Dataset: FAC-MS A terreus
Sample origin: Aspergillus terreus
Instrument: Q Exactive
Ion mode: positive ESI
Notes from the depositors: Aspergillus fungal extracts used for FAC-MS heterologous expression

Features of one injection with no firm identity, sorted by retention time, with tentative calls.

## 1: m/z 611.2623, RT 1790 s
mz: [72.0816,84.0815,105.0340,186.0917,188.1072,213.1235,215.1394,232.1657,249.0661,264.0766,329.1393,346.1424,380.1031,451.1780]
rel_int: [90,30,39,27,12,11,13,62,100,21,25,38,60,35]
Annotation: No confident formula. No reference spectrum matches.

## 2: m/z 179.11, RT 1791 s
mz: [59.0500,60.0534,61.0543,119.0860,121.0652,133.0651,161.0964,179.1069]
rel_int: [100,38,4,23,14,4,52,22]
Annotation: No confident formula. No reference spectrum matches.

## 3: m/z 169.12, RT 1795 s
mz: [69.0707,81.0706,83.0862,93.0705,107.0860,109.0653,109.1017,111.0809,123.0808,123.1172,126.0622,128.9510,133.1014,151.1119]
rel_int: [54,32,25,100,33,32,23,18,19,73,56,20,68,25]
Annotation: Fragments with one fitting formula: 123.0808 C8H11O+, 111.0809 C7H11O+, 109.0653 C7H9O+, 93.0705 C7H9+. No confident formula. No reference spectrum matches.
